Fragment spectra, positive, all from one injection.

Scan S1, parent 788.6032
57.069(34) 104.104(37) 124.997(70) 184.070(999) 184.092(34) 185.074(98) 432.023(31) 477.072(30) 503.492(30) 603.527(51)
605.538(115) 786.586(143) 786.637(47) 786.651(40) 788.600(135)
Ion formula probably C44H85NO8P+. The selected precursor is its M+2 isotope peak. The spectrum may be mixed. Observed at 757 s. Energy setting: 20.

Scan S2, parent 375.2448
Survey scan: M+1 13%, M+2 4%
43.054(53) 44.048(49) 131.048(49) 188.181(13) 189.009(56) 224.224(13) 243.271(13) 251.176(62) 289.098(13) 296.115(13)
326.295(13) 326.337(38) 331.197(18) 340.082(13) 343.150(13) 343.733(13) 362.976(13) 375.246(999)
Low-mass fragments fit 44.048 C2H6N+, 43.054 C3H7+. Observed at 765 s. Energy setting: 20.

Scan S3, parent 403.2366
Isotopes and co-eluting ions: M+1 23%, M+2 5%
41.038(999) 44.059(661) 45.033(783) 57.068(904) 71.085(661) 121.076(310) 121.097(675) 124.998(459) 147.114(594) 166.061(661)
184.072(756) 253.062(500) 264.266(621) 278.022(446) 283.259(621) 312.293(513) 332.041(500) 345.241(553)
Low-mass fragments fit 71.085 C5H11+, 57.068 C4H9+, 45.033 C2H5O+, 41.038 C3H5+. Observed at 749 s. Energy setting: 20.

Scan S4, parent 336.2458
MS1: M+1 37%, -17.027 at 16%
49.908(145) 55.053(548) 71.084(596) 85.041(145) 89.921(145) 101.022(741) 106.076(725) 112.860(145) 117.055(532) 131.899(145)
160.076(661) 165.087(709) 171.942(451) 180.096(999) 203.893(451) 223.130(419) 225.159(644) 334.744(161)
Candidate ion formulas, none certain: C15H34N3O5+ 0.12. Low-mass fragments fit 85.041 C3H5N2O+, 71.084 C5H11+, 55.053 C4H7+. Observed at 719 s. Energy setting: 20.

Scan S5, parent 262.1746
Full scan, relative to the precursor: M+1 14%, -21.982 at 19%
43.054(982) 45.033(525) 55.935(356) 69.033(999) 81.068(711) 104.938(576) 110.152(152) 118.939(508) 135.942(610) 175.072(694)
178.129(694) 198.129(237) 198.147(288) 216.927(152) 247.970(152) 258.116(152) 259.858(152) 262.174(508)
Candidate ion formulas, none certain: C11H24N3O4+ 0.30. Low-mass fragments fit 45.033 C2H5O+, 43.054 C3H7+. Observed at 735 s. Energy setting: 20.

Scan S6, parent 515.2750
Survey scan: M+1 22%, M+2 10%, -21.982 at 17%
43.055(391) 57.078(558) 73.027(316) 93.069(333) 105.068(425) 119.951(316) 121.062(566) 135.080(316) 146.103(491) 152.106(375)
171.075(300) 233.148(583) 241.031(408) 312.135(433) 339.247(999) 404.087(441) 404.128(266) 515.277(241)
Mass differences fit C6H8O6 to 339.247. Low-mass fragments fit 73.027 C3H5O2+, 43.055 C3H7+. Observed at 713 s. Energy setting: 20.

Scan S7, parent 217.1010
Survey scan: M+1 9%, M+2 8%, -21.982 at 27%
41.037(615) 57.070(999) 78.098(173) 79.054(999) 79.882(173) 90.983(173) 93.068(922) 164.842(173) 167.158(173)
Candidate ion formulas, none certain: C17H13+ 0.68; C9H17N2O2S+ 0.15. Assuming C17H13+: peaks explained: 79.054 C6H7+, 41.037 C3H5+. Observed at 718 s. Energy setting: 20.

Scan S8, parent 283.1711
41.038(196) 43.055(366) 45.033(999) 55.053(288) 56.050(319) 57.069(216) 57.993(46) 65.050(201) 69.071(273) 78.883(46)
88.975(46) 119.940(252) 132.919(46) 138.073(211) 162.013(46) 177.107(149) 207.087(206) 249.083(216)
Low-mass fragments fit 69.071 C5H9+, 57.069 C4H9+, 56.050 C3H6N+, 55.053 C4H7+, 45.033 C2H5O+, 43.055 C3H7+, 41.038 C3H5+. The spectrum may be mixed. Observed at 720 s. Energy setting: 20.

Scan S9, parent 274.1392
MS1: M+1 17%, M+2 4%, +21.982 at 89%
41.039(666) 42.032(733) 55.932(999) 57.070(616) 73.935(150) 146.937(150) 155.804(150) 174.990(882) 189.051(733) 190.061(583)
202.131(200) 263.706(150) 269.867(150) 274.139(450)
Ion formula probably C16H20NO3+. Possibly formed in the source. Observed at 798 s. Energy setting: 20.

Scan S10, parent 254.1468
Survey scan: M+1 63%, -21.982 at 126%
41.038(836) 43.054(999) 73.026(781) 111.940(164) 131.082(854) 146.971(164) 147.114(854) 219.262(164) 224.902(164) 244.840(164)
Low-mass fragments fit 73.026 C3H5O2+, 43.054 C3H7+, 41.038 C3H5+. Observed at 725 s. Energy setting: 20.

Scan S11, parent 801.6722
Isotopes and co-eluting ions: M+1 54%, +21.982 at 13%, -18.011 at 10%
71.085(57)[C5H11+] 124.995(71) 184.071(999)[C5H15NO4P+] 185.076(50) 355.152(45) 458.045(44) 496.830(51) 599.496(57) 615.525(44) 662.601(74)
687.316(54) 758.008(35) 784.581(33) 799.546(53) 799.658(164) 801.669(84)
Tentatively the lipid SM 41:1;O2 (C46H93N2O6P, [M+H]+). Observed at 776 s. Energy setting: 20.

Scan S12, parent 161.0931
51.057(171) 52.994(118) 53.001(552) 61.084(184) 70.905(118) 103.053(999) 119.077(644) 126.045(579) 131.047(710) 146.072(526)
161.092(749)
Ion formula probably C9H14NaO+. Observed at 742 s. Energy setting: 20.

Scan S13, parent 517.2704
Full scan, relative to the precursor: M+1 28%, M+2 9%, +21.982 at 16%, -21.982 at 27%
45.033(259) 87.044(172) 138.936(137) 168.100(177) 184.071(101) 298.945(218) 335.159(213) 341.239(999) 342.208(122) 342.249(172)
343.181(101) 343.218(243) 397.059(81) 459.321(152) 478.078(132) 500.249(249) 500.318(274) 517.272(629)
Mass differences fit NH3 to 500.249, C6H8O6 to 341.239. Low-mass fragments fit 87.044 C4H7O2+, 45.033 C2H5O+. Observed at 753 s. Energy setting: 20.

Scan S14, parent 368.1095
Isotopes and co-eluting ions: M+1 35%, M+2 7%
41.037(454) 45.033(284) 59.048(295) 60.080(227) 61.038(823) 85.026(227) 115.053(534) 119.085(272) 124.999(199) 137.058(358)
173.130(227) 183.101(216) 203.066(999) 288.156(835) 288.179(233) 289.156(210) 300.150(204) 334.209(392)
Mass differences fit SO3 to 288.156. Low-mass fragments fit 60.080 C3H10N+, 59.048 C3H7O+, 45.033 C2H5O+, 41.037 C3H5+. Observed at 743 s. Energy setting: 20.

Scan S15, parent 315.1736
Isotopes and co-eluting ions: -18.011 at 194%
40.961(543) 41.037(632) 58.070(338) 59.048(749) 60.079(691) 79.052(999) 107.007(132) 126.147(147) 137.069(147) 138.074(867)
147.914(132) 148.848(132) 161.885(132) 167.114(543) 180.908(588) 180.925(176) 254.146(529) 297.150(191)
Low-mass fragments fit 60.079 C3H10N+, 59.048 C3H7O+, 41.037 C3H5+. Observed at 718 s. Energy setting: 20.

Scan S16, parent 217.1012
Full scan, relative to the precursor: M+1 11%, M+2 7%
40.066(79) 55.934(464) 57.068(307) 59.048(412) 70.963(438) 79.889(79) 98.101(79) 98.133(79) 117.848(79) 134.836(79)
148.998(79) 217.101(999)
Low-mass fragments fit 59.048 C3H7O+, 57.068 C4H9+. Observed at 811 s. Energy setting: 20.

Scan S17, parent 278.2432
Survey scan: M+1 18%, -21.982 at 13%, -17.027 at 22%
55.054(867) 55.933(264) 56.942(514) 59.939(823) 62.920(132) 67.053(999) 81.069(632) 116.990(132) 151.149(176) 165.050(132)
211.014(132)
Low-mass fragments fit 55.054 C4H7+. Observed at 822 s. Energy setting: 20.

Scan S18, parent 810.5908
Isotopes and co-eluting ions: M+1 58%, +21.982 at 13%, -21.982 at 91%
146.980(75) 184.071(999)[C5H15NO4P+] 185.074(56) 627.528(49) 810.586(192)
Probably PC 38:4, C46H84NO8P, as [M+H]+. This scan alone may not settle the call. Observed at 790 s. Energy setting: 20.

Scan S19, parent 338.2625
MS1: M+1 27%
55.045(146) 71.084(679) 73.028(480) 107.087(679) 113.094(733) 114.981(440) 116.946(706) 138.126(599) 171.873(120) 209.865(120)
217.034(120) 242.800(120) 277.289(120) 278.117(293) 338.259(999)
Low-mass fragments fit 73.028 C3H5O2+, 71.084 C5H11+. Observed at 755 s. Energy setting: 20.

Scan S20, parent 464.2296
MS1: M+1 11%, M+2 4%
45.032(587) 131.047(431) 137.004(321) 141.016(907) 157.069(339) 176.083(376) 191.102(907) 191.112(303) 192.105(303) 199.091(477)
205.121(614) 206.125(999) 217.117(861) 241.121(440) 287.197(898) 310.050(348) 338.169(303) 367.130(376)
Ion formula probably C25H35O8+. The selected precursor is its M+1 isotope peak. Observed at 739 s. Energy setting: 20.

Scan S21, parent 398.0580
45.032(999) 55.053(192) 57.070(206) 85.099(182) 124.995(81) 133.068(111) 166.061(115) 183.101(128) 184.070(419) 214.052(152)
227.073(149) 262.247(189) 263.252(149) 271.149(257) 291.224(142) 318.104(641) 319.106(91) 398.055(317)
Mass differences fit SO3 to 318.104. Low-mass fragments fit 57.070 C4H9+, 55.053 C4H7+, 45.032 C2H5O+. The spectrum may be mixed. Observed at 791 s. Energy setting: 20.

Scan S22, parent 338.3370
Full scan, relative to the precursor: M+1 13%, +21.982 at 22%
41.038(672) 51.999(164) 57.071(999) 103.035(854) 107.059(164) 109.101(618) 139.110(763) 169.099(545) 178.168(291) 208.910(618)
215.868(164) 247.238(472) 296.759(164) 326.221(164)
Low-mass fragments fit 109.101 C8H13+, 57.071 C4H9+, 41.038 C3H5+. Observed at 831 s. Energy setting: 20.

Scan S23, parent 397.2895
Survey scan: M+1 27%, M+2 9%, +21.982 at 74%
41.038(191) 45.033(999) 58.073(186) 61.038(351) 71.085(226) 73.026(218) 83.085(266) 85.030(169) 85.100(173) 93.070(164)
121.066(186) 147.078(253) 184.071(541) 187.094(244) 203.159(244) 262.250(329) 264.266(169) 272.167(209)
Low-mass fragments fit 93.070 C7H9+, 85.100 C6H13+, 83.085 C6H11+, 71.085 C5H11+, 45.033 C2H5O+, 41.038 C3H5+. Observed at 751 s. Energy setting: 20.

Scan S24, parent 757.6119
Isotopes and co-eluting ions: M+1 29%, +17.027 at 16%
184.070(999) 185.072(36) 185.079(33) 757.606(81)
The ion is C43H86N2O6P+. Observed at 715 s. Energy setting: 20.

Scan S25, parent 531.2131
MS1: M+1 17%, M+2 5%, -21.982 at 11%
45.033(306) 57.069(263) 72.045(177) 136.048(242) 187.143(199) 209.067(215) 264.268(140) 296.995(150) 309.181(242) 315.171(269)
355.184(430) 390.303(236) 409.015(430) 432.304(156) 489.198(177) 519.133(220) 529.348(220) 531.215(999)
Mass differences fit C6H8O6 to 355.184. Low-mass fragments fit 72.045 C3H6NO+, 57.069 C4H9+, 45.033 C2H5O+. Observed at 737 s. Energy setting: 20.

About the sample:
Species: Homo sapiens
Mass spectrometer: Bruker TIMS tof MS
Study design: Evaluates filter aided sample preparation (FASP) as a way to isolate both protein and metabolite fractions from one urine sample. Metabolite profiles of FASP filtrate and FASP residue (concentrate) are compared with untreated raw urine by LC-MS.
Material: urine
Extract: untreated raw urine
Run details: sample source: Urine; chromatography: Reversed phase; Bruker Intensity Solo 1.8 C18-2 (2.1 × 100 mm 1.8 μm 90 Å)
Study: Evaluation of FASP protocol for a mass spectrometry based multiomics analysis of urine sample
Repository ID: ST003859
